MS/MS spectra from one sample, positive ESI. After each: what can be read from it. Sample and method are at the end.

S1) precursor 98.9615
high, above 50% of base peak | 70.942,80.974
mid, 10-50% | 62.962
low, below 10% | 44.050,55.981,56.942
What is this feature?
Reads as inorganic or metal-containing ion. (p = 0.80).

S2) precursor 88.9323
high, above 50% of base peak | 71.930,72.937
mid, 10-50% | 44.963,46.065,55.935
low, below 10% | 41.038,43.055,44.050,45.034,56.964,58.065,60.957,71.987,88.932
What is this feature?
Reads as inorganic or metal-containing ion. (p = 0.80).

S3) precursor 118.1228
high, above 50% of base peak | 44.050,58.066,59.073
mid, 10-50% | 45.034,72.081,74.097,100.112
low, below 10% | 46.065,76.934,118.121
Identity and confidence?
[M+H]+ of C6H15NO, probably N,N-Diethylethanolamine, CCN(CC)CCO. (p = 0.80).
Peaks: 118.121 C6H16NO+ (precursor); 100.112 C6H14N+ (H2O lost); 74.097 C4H12N+ (C2H4O lost); 72.081 C4H10N+ (C2H6O lost); 58.066 C3H8N+ (C3H8O lost); 46.065 C2H8N+ (C4H8O lost); 45.034 C2H5O+ (C4H11N lost); 44.050 C2H6N+ (C4H10O lost)
Candidates for C6H15NO [M+H]+, with the chance of each: N,N-Diethylethanolamine, CCN(CC)CCO (0.80); not listed (0.20)

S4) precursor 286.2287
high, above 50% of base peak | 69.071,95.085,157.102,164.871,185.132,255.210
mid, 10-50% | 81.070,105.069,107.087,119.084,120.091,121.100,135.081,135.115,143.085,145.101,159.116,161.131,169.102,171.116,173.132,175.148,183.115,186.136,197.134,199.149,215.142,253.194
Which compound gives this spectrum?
By mass alone: 173.132 C13H17+, 171.116 C13H15+, 169.102 C13H13+, 159.116 C12H15+, 145.101 C11H13+, 143.085 C11H11+, 121.100 C9H13+, 105.069 C8H9+, 95.085 C7H11+, 81.070 C6H9+, 69.071 C5H9+.

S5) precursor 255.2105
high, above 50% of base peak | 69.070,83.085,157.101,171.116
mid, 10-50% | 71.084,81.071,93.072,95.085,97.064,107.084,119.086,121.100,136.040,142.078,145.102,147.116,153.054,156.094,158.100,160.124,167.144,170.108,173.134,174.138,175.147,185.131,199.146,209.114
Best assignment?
Tentative composition C19H27+. (p = 0.61).
Peaks: 185.131 C14H17+ (C5H10 lost); 175.147 C13H19+ (C6H8 lost); 171.116 C13H15+ (C6H12 lost); 170.108 C13H14+•; 160.124 C12H16+•; 157.101 C12H13+ (C7H14 lost); 156.094 C12H12+•; 147.116 C11H15+; 145.102 C11H13+; 142.078 C11H10+•; 121.100 C9H13+; 119.086 C9H11+; 95.085 C7H11+; 83.085 C6H11+; 81.071 C6H9+; 69.070 C5H9+

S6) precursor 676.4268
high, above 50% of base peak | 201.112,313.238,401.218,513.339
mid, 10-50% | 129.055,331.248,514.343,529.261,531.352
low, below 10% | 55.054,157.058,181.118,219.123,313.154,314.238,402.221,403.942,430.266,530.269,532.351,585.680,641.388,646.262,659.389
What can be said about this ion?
By mass alone: 129.055 C6H9O3+, 55.054 C4H7+.

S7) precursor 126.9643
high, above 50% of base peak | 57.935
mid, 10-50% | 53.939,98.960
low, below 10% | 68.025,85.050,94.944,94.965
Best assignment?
Reads as inorganic or metal-containing ion. (p = 0.80).

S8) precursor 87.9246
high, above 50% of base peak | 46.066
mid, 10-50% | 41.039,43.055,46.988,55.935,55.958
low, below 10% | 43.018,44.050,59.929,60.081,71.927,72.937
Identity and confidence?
Unknown.

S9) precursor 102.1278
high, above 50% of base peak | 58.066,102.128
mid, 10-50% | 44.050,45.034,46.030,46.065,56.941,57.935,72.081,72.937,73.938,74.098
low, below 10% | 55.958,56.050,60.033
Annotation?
[M+H]+ of C6H15N; best candidate, uncertain: Triethylamine, CCN(CC)CC. (p = 0.60).
Peaks: 102.128 C6H16N+ (precursor); 72.081 C4H10N+ (C2H6 lost); 58.066 C3H8N+ (C3H8 lost); 46.065 C2H8N+ (C4H8 lost); 44.050 C2H6N+ (C4H10 lost)
Candidates for C6H15N [M+H]+, with the chance of each: Triethylamine, CCN(CC)CC (0.60); not listed (0.40)

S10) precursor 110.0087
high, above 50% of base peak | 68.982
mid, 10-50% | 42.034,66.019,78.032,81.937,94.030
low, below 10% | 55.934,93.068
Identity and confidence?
Reads as inorganic or metal-containing ion. (p = 0.80).

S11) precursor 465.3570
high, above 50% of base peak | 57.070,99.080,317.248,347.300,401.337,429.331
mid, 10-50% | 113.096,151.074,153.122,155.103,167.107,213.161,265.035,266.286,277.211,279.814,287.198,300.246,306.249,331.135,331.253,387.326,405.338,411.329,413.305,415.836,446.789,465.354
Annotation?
Ion formula C28H49O5+; adduct and structure open. Some main peaks are unassigned, so the spectrum may be mixed.

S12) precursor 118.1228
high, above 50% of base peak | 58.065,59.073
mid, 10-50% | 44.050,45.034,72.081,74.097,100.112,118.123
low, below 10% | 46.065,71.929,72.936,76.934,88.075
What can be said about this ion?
[M+H]+ of C6H15NO, probably N,N-Diethylethanolamine, CCN(CC)CCO. (p = 0.80).
Peaks: 118.123 C6H16NO+ (precursor); 100.112 C6H14N+ (H2O lost); 74.097 C4H12N+ (C2H4O lost); 72.081 C4H10N+ (C2H6O lost); 58.065 C3H8N+ (C3H8O lost); 46.065 C2H8N+ (C4H8O lost); 45.034 C2H5O+ (C4H11N lost); 44.050 C2H6N+ (C4H10O lost)
Candidates for C6H15NO [M+H]+, with the chance of each: N,N-Diethylethanolamine, CCN(CC)CCO (0.80); not listed (0.20)

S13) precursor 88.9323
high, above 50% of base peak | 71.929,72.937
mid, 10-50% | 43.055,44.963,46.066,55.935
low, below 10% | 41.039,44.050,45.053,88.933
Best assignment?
Probably not a sample metabolite as such: iron adduct ion, FeHO2+. (p = 0.97).

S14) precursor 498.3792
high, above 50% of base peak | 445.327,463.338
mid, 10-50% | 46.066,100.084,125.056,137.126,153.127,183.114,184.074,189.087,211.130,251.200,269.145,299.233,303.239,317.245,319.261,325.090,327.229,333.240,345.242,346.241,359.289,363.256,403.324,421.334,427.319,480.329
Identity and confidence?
Tentative composition C28H52NO6+. Some main peaks are unassigned, so the spectrum may be mixed.

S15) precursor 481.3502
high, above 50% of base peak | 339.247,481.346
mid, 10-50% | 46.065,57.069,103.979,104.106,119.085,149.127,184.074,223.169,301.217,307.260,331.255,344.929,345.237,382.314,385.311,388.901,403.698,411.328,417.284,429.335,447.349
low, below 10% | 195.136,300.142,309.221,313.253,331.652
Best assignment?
By mass alone: 119.085 C9H11+, 104.106 C5H14NO+, 57.069 C4H9+, 46.065 C2H8N+. Often a marker: 104.106 (choline); isomers are possible.

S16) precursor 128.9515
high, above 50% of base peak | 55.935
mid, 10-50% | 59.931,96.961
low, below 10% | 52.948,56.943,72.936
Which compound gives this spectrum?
Reads as inorganic or metal-containing ion. (p = 0.80).

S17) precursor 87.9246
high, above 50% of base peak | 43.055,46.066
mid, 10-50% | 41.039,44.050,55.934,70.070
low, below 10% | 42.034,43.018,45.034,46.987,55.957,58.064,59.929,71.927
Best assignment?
Not annotated.

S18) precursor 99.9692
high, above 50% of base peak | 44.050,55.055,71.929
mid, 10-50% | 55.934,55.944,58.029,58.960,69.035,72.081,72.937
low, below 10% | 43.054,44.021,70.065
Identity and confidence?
No confident match or formula.

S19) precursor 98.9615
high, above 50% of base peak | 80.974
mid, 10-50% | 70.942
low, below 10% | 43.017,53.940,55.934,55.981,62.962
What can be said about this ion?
Reads as inorganic or metal-containing ion. (p = 0.80).

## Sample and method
Organism or sample type: Homo sapiens
Acquired on: 6545 Q-TOF LC/MS
Study: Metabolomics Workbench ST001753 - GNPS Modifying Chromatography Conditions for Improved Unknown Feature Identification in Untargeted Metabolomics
Tags: GNPS
MassIVE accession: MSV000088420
